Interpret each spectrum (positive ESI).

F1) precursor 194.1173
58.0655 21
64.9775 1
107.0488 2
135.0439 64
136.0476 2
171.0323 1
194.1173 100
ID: Ion C11H16NO2+, likely [M]+ of C11H16NO2; structure open. Estimated probability 0.88. Eluted at 4.6 min.
Candidates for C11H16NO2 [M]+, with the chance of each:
(4-carboxyphenyl)methyl-trimethylazanium, C[N+](C)(C)Cc1ccc(C(=O)O)cc1: 0.54
(3-carboxyphenyl)methyl-trimethylazanium, C[N+](C)(C)Cc1cccc(C(=O)O)c1: 0.06
not listed: 0.40

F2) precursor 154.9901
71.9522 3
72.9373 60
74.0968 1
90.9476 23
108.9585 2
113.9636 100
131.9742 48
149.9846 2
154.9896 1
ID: Reads as inorganic or metal-containing ion. Estimated probability 0.80. Eluted at 4.7 min.

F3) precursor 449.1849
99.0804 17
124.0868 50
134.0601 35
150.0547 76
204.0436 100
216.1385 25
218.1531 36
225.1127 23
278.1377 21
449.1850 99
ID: Ion C21H29N4O5S+, likely [M+H]+ of C21H28N4O5S; structure open. Estimated probability 0.81. Eluted at 4.7 min.
Candidates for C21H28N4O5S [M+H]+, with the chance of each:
CCCCCC(=O)CC(Nc1ccc(S(=O)(=O)Nc2nc(C)cc(C)n2)cc1)C(=O)O (in silico): 0.11
not listed: 0.89

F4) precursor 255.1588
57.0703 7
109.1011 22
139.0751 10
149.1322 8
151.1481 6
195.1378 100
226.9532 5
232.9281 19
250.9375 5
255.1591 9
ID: Ion C14H23O4+, likely [M+H]+ of C14H22O4; structure open. Estimated probability 0.87. Eluted at 4.8 min.

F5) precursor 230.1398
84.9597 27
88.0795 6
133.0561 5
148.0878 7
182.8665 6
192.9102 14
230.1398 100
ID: Ion formula probably C12H16N5+. This scan alone may not settle the call. Eluted at 4.8 min.

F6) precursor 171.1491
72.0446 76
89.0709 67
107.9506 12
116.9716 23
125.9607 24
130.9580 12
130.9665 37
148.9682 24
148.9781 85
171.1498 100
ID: Main product ions: 89.0709 C3H9N2O+, 72.0446 C3H6NO+. Ion formula probably C9H19N2O+. Eluted at 5.0 min.

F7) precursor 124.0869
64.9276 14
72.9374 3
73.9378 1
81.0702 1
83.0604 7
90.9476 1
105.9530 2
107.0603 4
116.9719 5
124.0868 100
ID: The ion is C6H10N3+. Eluted at 5.0 min.

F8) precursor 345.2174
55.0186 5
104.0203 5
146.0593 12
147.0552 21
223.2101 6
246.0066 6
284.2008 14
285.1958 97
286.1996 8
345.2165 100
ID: Ion C20H29N2O3+, likely [M+H]+ of C20H28N2O3; structure open. This scan alone may not settle the call. Estimated probability 0.78. Eluted at 5.1 min.

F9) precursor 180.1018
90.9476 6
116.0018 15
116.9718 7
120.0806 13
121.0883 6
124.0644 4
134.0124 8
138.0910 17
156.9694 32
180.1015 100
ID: Ion formula probably C10H14NO2+. Eluted at 5.1 min.

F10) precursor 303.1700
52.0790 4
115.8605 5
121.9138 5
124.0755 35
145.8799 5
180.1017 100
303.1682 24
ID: Ion C17H23N2O3+, likely [M+H]+ of C17H22N2O3; structure open. Estimated probability 0.84. Eluted at 5.1 min.
Candidates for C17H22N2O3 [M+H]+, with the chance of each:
CCCn1c(C)cc(=O)c(O)c1CNc1ccc(OC)cc1: 0.17
C=CCN(CC=C)C(=O)N(C)CC1COc2ccccc2O1: 0.06
not listed: 0.77

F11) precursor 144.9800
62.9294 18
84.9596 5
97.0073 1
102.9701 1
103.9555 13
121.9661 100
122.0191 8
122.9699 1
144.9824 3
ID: Reads as inorganic or metal-containing ion. Estimated probability 0.80. Eluted at 5.1 min.

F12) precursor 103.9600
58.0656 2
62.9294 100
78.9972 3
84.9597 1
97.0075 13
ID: Reads as inorganic or metal-containing ion. Estimated probability 0.80. Eluted at 5.1 min.

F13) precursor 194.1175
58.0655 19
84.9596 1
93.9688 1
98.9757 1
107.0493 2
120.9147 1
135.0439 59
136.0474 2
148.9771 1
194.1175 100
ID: Main product ions: 135.0439 C8H7O2+, 58.0655 C3H8N+. Ion C11H16NO2+, likely [M]+ of C11H16NO2; structure open. Estimated probability 0.88. Eluted at 5.1 min.
Candidates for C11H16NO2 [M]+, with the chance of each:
(4-carboxyphenyl)methyl-trimethylazanium, C[N+](C)(C)Cc1ccc(C(=O)O)cc1: 0.53
(3-carboxyphenyl)methyl-trimethylazanium, C[N+](C)(C)Cc1cccc(C(=O)O)c1: 0.06
not listed: 0.41

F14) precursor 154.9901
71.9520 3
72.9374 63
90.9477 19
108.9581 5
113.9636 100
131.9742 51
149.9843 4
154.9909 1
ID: Reads as inorganic or metal-containing ion. Estimated probability 0.80. Eluted at 5.2 min.

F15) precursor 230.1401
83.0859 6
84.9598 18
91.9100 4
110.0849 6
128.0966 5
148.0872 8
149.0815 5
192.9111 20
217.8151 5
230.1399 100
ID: Ion formula probably C12H16N5+. This scan alone may not settle the call. Eluted at 5.3 min.

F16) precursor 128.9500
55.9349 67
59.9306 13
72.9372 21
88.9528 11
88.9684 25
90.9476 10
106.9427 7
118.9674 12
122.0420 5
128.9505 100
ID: Reads as inorganic or metal-containing ion. Estimated probability 0.80. Eluted at 5.4 min.

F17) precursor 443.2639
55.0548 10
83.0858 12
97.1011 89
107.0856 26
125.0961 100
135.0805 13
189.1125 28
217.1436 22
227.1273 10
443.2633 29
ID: Fragments: 189.1125 C9H17O4+, 125.0961 C8H13O+, 97.1011 C7H13+. Ion formula probably C23H39O8+. Estimated probability 0.78. Eluted at 5.5 min.

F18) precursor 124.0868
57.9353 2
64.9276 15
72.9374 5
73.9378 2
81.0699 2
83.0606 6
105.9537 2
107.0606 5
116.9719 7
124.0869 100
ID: The ion is C6H10N3+. Eluted at 5.5 min.

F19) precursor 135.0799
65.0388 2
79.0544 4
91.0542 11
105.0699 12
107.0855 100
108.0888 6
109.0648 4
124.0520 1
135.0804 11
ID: Ion C9H11O+, likely [M+H]+ of C9H10O; structure open. Estimated probability 0.88. Eluted at 5.5 min.
Candidates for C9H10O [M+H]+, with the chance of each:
3,4-Dimethylbenzaldehyde, Cc1ccc(C=O)cc1C: 0.15
2,4-Dimethylbenzaldehyde, Cc1ccc(C=O)c(C)c1: 0.07
3,5-Dimethylbenzaldehyde, Cc1cc(C)cc(C=O)c1: 0.04
not listed: 0.74

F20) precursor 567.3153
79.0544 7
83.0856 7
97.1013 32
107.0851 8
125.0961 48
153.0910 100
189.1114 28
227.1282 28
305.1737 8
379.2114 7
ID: Ion formula probably C30H47O10+. Another ion of the same compound would help confirm this. Estimated probability 0.75. Eluted at 5.6 min.

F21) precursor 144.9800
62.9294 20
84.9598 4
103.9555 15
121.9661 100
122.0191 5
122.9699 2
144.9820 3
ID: Reads as inorganic or metal-containing ion. Estimated probability 0.80. Eluted at 5.6 min.

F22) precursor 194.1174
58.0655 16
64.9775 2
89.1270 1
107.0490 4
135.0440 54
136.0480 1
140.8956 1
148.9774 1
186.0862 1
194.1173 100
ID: Ion C11H16NO2+, likely [M]+ of C11H16NO2; structure open. Estimated probability 0.88. Eluted at 5.6 min.
Candidates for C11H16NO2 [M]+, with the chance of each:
(4-carboxyphenyl)methyl-trimethylazanium, C[N+](C)(C)Cc1ccc(C(=O)O)cc1: 0.53
(3-carboxyphenyl)methyl-trimethylazanium, C[N+](C)(C)Cc1cccc(C(=O)O)c1: 0.06
not listed: 0.41

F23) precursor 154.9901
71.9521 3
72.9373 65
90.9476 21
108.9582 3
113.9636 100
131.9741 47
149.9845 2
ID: Reads as inorganic or metal-containing ion. Estimated probability 0.80. Eluted at 5.7 min.

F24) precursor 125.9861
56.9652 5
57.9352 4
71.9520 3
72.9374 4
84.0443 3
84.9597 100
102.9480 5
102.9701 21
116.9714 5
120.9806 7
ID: Reads as inorganic or metal-containing ion. Estimated probability 0.80. Eluted at 5.9 min.

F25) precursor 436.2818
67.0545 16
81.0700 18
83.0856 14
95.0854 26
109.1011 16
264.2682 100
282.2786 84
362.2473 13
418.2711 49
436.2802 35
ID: Probably LPE O-16:2, C21H42NO6P, as [M+H]+. Estimated probability 0.74. Eluted at 5.9 min.

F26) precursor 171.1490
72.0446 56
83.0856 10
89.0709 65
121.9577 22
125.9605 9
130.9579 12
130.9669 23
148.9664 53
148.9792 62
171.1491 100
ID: Ion C9H19N2O+, likely [M+H]+ of C9H18N2O; structure open. Eluted at 6.0 min.

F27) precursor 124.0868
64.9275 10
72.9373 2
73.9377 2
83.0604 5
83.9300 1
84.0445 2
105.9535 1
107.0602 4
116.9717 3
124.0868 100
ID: Assigned ions: 107.0602 C6H7N2+, 83.0604 C4H7N2+. Ion formula probably C6H10N3+. Eluted at 6.1 min.

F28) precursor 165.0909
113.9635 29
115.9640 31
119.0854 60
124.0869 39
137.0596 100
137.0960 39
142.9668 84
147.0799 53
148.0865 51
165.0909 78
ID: Main product ions: 147.0799 C10H11O+, 137.0960 C9H13O+, 137.0596 C8H9O2+, 119.0854 C9H11+. Ion C10H13O2+, likely [M+H]+ of C10H12O2; structure open. Eluted at 6.1 min.

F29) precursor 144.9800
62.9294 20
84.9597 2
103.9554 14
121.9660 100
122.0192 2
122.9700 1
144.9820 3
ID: Reads as inorganic or metal-containing ion. This scan alone may not settle the call. Estimated probability 0.78. Eluted at 6.1 min.

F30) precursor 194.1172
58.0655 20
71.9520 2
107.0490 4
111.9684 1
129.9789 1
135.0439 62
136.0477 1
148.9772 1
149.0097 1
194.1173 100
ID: Fragments: 135.0439 C8H7O2+, 58.0655 C3H8N+. Ion C11H16NO2+, likely [M]+ of C11H16NO2; structure open. Estimated probability 0.88. Eluted at 6.1 min.
Candidates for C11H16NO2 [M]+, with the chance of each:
(4-carboxyphenyl)methyl-trimethylazanium, C[N+](C)(C)Cc1ccc(C(=O)O)cc1: 0.54
(3-carboxyphenyl)methyl-trimethylazanium, C[N+](C)(C)Cc1cccc(C(=O)O)c1: 0.06
not listed: 0.40

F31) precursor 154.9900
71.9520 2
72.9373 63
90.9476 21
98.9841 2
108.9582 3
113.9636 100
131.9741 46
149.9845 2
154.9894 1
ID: Reads as inorganic or metal-containing ion. Estimated probability 0.80. Eluted at 6.2 min.

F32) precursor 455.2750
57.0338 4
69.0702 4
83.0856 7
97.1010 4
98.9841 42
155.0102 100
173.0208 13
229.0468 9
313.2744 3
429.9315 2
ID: A weak lead: LPG O-15:1, C21H43O8P, [M+H]+. Estimated probability 0.50. Eluted at 6.2 min.

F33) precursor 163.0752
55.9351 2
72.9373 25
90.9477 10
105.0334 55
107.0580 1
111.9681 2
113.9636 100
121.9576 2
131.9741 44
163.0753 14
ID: The ion is C10H11O2+. Much of the strong signal is not assigned to this ion. Eluted at 6.4 min.

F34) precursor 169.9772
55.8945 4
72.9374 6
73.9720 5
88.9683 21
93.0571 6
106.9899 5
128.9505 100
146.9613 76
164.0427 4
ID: Reads as inorganic or metal-containing ion. Estimated probability 0.80. Eluted at 6.4 min.

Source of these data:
Organism or sample type: Homo sapiens
MS platform: Q Exactive
Study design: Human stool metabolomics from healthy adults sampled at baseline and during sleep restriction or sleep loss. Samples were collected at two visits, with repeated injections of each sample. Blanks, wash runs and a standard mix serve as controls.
Material: stool
Treatment: sleep restriction/sleep loss
Extract: ethanol-water (9:1)
Method: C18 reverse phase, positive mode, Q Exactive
Time: visit 1
Dataset: ONR Primary - Stool
MassIVE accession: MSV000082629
